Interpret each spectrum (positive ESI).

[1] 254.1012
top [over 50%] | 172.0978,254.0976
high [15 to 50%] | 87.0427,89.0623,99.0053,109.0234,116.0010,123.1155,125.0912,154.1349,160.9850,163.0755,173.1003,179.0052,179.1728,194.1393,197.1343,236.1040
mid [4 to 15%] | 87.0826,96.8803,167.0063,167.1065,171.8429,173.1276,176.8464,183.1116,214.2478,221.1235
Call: [M+Na]+ of C10H17NO5; best candidate, uncertain: 2-[acetyl(2-acetyloxyethyl)amino]ethyl acetate, CC(=O)OCCN(CCOC(C)=O)C(C)=O. Eluted at 395 s.

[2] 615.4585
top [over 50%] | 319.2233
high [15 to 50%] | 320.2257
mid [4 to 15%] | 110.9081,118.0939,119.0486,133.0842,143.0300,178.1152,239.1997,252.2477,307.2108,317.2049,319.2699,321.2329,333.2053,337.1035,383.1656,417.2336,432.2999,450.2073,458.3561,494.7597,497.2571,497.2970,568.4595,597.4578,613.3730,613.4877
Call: Composition C36H64NaO6+; not identified further. This scan alone may not settle the call. Eluted at 396 s.
Peaks: 319.2233 = C18H32NaO3+; 307.2108 = C15H31O6+; 119.0486 = C8H7O+

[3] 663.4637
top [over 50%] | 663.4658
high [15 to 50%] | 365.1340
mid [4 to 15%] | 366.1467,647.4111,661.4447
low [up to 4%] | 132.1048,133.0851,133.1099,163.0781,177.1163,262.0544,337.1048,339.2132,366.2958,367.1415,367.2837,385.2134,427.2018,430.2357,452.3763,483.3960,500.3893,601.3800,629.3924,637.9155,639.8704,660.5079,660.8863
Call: Ion formula probably C33H68NaO11+. Another ion of the same compound would help confirm this. Eluted at 401 s.

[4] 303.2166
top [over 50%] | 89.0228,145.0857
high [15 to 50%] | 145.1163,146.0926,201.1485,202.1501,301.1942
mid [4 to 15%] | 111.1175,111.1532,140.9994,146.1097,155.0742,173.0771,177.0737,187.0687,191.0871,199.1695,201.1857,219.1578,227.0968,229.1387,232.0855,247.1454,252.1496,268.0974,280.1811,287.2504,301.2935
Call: [M+H]+ of C16H30O5; best candidate, uncertain: dibutyl 2-butoxybutanedioate, CCCCOC(=O)CC(OCCCC)C(=O)OCCCC. This scan alone may not settle the call. Eluted at 411 s.
Peaks: 219.1578 = C11H23O4+ (C5H8O lost); 201.1857 = C12H25O2+; 201.1485 = C11H21O3+; 199.1695 = C12H23O2+; 145.0857 = C7H13O3+; 111.1175 = C8H15+; 89.0228 = C3H5O3+
Ranked candidates for C16H30O5 [M+H]+: dibutyl 2-butoxybutanedioate, CCCCOC(=O)CC(OCCCC)C(=O)OCCCC (0.67); bis(2-methylpropyl) 2-(2-methylpropoxy)butanedioate, CC(C)COC(=O)CC(OCC(C)C)C(=O)OCC(C)C (0.03); other (0.30)

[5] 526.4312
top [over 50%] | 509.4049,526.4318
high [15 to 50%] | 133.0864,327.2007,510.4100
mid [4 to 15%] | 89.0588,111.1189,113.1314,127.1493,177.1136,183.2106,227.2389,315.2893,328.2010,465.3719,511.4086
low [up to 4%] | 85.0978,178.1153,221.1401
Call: Likely formula C27H56O8 ([M+NH4]+, ion C27H60NO8+). Likely class: Organooxygen compounds. Eluted at 413 s.
Peaks: 526.4318 = precursor; 509.4049 = C27H57O8+ (NH3 lost); 327.2007 = C14H31O8+; 227.2389 = C15H31O+; 183.2106 = C13H27+; 127.1493 = C9H19+; 113.1314 = C8H17+
Ranked candidates for C27H56O8 [M+NH4]+: CCCCCCCCCCCCCOCCOCCOCCOCCOCCOCCOCCO (0.23); CC(C)CCCCCCCCCCOCCOCCOCCOCCOCCOCCOCCO (0.16); other (0.61)

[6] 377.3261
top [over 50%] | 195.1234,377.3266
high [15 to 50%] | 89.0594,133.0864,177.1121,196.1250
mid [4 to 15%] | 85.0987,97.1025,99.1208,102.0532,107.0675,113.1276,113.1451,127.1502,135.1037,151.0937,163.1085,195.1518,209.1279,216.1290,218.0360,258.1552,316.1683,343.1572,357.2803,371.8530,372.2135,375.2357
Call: Ion formula probably C21H45O5+. Eluted at 417 s.

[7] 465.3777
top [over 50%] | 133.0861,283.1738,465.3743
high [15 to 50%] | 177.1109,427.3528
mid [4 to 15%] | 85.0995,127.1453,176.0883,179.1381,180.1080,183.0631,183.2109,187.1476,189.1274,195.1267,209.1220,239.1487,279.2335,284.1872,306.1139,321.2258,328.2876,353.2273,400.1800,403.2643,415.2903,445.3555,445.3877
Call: Likely formula C25H52O7 ([M+H]+, ion C25H53O7+). This scan alone may not settle the call. Eluted at 421 s.
Peaks: 465.3743 = precursor; 321.2258 = C16H33O6+; 283.1738 = C12H27O7+; 239.1487 = C10H23O6+; 189.1274 = C13H17O+; 187.1476 = C14H19+; 183.2109 = C13H27+
Ranked candidates for C25H52O7 [M+H]+: CCCCCCCCCCCCCOCCOCCOCCOCCOCCOCCO (0.26); CCCCCCC(CCCCC)COCCOCCOCCOCCOCCOCCO (0.04); CC(C)CCCCCCCCCCOCCOCCOCCOCCOCCOCCO (0.04); other (0.66)

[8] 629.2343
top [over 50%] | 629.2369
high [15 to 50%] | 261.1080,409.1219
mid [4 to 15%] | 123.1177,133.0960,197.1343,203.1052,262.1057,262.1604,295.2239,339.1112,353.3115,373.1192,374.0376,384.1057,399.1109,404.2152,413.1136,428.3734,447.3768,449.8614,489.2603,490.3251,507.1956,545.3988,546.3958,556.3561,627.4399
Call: Small ions: 133.0960 C5H13N2O2+, 123.1177 C9H15+. Eluted at 425 s.

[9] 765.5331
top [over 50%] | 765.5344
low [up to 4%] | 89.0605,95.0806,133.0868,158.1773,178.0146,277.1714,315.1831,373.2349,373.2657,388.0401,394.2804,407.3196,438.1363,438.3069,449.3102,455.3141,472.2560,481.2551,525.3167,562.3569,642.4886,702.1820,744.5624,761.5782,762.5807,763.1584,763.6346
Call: Ion formula probably C38H78NaO13+. Another ion of the same compound would help confirm this. Eluted at 439 s.

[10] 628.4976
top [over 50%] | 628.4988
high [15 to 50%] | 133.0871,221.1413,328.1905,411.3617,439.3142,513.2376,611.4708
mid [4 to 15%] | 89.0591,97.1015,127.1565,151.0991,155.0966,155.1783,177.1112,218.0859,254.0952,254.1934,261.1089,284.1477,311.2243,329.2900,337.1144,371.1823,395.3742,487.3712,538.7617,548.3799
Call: Ion formula probably C32H70NO10+. This scan alone may not settle the call. Eluted at 445 s.

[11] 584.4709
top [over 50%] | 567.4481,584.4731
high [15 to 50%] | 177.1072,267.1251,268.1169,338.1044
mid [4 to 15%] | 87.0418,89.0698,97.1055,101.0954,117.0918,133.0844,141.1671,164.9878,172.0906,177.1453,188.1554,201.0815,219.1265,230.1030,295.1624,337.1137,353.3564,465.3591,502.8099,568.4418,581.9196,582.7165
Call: Ion formula probably C30H66NO9+. This scan alone may not settle the call. Eluted at 447 s.

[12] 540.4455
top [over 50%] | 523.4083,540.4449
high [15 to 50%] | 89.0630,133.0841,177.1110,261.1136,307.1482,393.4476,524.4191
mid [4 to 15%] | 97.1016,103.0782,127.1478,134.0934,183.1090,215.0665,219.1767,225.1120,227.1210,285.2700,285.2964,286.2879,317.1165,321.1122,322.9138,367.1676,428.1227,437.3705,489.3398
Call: Ion formula probably C28H62NO8+. This scan alone may not settle the call. Eluted at 452 s.

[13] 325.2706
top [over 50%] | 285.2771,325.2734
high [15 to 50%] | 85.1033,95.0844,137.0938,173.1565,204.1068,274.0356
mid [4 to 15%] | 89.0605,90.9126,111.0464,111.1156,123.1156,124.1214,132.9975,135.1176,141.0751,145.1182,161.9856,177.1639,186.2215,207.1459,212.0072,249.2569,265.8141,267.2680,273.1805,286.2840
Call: Small ions: 135.1176 C10H15+, 111.1156 C8H15+, 89.0605 C4H9O2+. Eluted at 453 s.

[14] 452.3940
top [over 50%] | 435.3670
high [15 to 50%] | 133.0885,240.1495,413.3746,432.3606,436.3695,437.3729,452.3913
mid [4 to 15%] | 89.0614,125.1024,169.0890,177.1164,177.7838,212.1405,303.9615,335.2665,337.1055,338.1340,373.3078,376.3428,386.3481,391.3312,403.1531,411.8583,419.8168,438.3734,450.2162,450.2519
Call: Composition C24H54NO6+; not identified further. This scan alone may not settle the call. Eluted at 454 s.

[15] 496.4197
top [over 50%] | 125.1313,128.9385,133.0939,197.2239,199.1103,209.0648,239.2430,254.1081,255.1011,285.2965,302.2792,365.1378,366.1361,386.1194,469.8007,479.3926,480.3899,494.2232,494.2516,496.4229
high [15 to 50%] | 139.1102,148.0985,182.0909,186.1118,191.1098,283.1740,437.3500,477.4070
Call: Composition C26H58NO7+; not identified further. This scan alone may not settle the call. Some main peaks are unassigned, so the spectrum may be mixed. Eluted at 454 s.

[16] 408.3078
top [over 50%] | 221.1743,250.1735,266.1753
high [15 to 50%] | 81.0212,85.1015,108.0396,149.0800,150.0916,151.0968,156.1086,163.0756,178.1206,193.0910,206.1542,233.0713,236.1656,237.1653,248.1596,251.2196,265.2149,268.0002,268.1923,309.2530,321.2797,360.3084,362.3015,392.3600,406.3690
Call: Candidate ion formulas, none certain: C24H42NO4+ (58% of fragment height). Mass differences fit CH2O2 to 362.3015. Small ions: 85.1015 C6H13+. Eluted at 462 s.

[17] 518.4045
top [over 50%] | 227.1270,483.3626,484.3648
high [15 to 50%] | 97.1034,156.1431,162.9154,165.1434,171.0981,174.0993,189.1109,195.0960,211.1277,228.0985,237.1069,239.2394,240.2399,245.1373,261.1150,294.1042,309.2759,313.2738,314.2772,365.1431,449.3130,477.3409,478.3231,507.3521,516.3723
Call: Composition C28H56NO7+; not identified further. This scan alone may not settle the call. Some main peaks are unassigned, so the spectrum may be mixed. Eluted at 476 s.

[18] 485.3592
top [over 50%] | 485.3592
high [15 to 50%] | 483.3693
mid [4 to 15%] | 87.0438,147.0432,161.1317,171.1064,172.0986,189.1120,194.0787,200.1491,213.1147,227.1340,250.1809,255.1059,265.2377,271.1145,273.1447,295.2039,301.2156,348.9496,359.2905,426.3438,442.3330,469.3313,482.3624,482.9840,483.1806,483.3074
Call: Ion formula probably C29H50NaO4+. Another ion of the same compound would help confirm this. Eluted at 479 s.

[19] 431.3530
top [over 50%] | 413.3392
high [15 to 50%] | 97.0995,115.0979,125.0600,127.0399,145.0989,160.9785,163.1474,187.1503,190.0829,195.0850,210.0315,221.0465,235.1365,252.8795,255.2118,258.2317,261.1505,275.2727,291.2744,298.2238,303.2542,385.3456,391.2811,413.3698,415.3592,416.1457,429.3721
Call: Ion formula probably C28H47O3+. Some main peaks are unassigned, so the spectrum may be mixed. Eluted at 488 s.

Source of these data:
Organism: Homo sapiens
Mass spectrometer: maXis (Bruker Daltonics maXis series)
Preparation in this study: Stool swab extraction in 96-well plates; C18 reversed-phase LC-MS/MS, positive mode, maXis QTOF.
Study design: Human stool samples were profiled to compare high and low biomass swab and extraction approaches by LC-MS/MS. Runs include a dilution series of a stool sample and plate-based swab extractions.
Sample: material: human stool
Data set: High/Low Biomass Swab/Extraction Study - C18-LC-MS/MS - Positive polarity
